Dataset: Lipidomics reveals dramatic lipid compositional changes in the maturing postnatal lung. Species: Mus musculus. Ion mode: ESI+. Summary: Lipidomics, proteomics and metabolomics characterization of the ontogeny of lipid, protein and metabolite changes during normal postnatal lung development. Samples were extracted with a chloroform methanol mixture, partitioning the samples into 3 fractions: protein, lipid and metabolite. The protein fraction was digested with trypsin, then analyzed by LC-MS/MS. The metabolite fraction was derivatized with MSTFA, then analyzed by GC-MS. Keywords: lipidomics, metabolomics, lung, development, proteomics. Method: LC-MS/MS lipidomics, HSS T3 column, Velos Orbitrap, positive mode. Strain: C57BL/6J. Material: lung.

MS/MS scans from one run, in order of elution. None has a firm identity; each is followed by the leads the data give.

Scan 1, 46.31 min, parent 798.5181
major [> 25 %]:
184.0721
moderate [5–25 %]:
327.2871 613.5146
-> C43H77NO10P+; most likely C43H76NO10P as [M+H]+. No structure assigned. Class: Glycerophospholipids. (p = 0.83).
Annotated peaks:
613.5146 C40H69O4+
327.2871 C20H39O3+
184.0721 C5H15NO4P+
Structure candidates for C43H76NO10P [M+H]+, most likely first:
0.15 CCCCCCCCCCCCCCC(=O)OCC(COP(=O)([O-])OCC[N+](C)(C)C)OC(=O)CCCC=CCC1C=CC(=O)C1C=CC(O)CCCCC
0.07 CCCCCCCCCCCCCCC(=O)OC(COC(=O)CCCC=CCC1C=CC(=O)C1C=CC(O)CCCCC)COP(=O)([O-])OCC[N+](C)(C)C
0.78 something else

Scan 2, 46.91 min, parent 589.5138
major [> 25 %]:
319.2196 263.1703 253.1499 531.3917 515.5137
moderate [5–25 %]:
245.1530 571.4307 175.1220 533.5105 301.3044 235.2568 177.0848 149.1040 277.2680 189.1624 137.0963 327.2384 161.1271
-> Ion formula probably C38H69O4+. Some main peaks are unassigned, so the spectrum may be mixed.

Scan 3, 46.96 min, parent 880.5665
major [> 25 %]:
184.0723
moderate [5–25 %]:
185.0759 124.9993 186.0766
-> Tentatively the lipid PC 40:7;O3 (C48H82NO11P, [M+H]+). (p = 0.62).
Annotated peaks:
184.0723 C5H15NO4P+
124.9993 C2H6O4P+

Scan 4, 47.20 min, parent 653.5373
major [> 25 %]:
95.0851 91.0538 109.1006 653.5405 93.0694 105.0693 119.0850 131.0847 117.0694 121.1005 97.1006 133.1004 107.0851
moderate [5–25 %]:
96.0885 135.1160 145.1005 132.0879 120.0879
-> By mass alone: 145.1005 C11H13+, 135.1160 C10H15+, 133.1004 C10H13+, 131.0847 C10H11+, 121.1005 C9H13+, 119.0850 C9H11+, 117.0694 C9H9+, 109.1006 C8H13+, 107.0851 C8H11+, 105.0693 C8H9+, 97.1006 C7H13+, 95.0851 C7H11+, 93.0694 C7H9+, 91.0538 C7H7+.

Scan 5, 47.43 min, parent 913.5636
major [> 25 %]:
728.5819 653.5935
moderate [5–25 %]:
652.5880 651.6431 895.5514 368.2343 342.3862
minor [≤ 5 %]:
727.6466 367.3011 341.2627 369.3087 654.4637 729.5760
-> Tentatively the lipid PI 40:6 (C49H83O13P, [M+H]+). The selected precursor is its M+2 isotope peak. (p = 0.66)

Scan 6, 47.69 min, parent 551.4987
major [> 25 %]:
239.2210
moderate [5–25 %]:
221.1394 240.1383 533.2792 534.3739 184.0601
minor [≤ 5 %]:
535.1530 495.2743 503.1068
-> Composition C35H67O4+; not identified further. This scan alone may not settle the call.

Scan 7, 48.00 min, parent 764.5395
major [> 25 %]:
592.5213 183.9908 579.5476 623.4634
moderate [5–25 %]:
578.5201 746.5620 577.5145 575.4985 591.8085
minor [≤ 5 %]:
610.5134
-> Ion formula probably C40H79NO10P+. (p = 0.58).
Annotated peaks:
623.4634 C33H68O8P+
610.5134 C33H73NO6P+
577.5145 C37H69O4+
575.4985 C37H67O4+
183.9908 C7H5O4P+•

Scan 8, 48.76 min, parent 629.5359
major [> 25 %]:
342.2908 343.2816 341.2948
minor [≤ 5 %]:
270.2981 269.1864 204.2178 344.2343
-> Ion formula probably C41H71O4+.
